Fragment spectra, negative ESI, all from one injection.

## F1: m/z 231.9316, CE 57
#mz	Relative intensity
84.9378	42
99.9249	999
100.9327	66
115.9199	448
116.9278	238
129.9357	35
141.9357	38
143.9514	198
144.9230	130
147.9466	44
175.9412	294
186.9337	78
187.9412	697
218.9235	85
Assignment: Likely inorganic or metal-containing ion. Observed at 2.7 min.

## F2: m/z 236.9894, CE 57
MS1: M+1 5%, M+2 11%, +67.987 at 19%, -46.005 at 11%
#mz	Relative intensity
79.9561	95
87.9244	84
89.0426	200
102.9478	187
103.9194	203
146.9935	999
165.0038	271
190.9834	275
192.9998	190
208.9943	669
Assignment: Losses from the precursor: CO to 208.9943, CO2 to 192.9998, CH2O2 to 190.9834. Observed at 2.7 min.

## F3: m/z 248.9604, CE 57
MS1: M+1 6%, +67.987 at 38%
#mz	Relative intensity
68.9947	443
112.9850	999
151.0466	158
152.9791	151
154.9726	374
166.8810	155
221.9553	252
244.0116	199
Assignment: Likely inorganic or metal-containing ion. Observed at 2.7 min.

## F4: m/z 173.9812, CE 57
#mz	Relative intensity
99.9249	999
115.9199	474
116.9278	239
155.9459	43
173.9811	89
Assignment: Likely inorganic or metal-containing ion. The spectrum may be mixed. Observed at 2.7 min.

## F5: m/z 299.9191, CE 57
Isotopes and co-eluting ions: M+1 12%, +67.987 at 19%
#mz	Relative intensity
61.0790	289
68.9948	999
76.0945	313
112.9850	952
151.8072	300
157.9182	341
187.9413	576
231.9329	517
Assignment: Likely inorganic or metal-containing ion. Observed at 2.7 min.

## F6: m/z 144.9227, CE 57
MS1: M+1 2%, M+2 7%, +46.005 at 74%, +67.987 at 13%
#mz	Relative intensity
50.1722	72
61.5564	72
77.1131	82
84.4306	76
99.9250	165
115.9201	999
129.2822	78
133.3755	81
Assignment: Likely inorganic or metal-containing ion. Observed at 2.7 min.

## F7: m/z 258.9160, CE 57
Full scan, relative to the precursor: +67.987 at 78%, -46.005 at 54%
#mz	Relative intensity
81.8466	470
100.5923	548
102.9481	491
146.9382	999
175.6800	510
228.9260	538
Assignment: Likely inorganic or metal-containing ion. A better scan would help confirm this. Observed at 2.7 min.

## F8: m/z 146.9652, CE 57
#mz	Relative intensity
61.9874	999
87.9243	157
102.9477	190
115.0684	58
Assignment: Likely inorganic or metal-containing ion. A better scan would help confirm this. Observed at 2.7 min.

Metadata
Acquired on: Thermo Q Exactive HF hybrid Orbitrap
Run type: blank
Data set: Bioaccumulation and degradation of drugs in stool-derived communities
